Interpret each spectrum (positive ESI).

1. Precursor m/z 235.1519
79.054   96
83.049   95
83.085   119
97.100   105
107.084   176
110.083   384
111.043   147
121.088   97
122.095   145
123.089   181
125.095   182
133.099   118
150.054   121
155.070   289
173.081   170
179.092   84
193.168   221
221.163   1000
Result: By mass alone: 97.100 C7H13+, 83.085 C6H11+. Eluted at 3.1 min.

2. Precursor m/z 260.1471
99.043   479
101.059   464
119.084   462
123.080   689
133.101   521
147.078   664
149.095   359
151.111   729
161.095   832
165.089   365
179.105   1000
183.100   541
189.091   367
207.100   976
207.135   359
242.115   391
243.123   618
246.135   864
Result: Formula candidates: C12H22NO5+ 0.60. Under C12H22NO5+: fragment formulas: 246.135 C11H20NO5+, 243.123 C12H19O5+, 207.100 C12H15O3+, 189.091 C12H13O2+, 183.100 C10H15O3+, 179.105 C11H15O2+, 165.089 C10H13O2+, 161.095 C11H13O+, 151.111 C10H15O+, 149.095 C10H13O+, 147.078 C10H11O+, 133.101 C10H13+, 123.080 C8H11O+, 119.084 C9H11+, 101.059 C5H9O2+, 99.043 C5H7O2+. Eluted at 3.2 min.

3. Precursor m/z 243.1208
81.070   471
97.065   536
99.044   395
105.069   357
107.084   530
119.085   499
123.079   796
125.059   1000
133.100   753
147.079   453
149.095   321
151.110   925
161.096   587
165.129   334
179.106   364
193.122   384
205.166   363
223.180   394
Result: Ion formula probably C12H19O5+. Eluted at 3.2 min.
Peaks: 179.106: C11H15O2+ (CH2O2 + H2O lost) | 165.129: C11H17O+ (CH2O4 lost) | 161.096: C11H13O+ (CH6O4 lost) | 151.110: C10H15O+ (C2H4O4 lost) | 149.095: C10H13O+ (C2H6O4 lost) | 147.079: C10H11O+ (C2H8O4 lost) | 133.100: C10H13+ | 125.059: C7H9O2+ | 123.079: C8H11O+ | 119.085: C9H11+ | 107.084: C8H11+ | 105.069: C8H9+ | 99.044: C5H7O2+ | 97.065: C6H9O+ | 81.070: C6H9+

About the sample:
Species: Homo sapiens
Instrument: impact
Study design: Fecal metabolomics of children and adolescents with type 1 diabetes compared with healthy controls. Stool extracts were analysed by untargeted LC-MS/MS, with solvent, resuspension and no-injection blanks and standard mixes as controls.
Sample: material: feces; extract: methanol-water (1:1); method: C18 reverse phase, positive ESI, Bruker Maxis Impact; clinical group: healthy
Dataset: SEED Grants - - Fecal
Keywords: GNPS, SEED Grants, Metabolomics, Fecal
MassIVE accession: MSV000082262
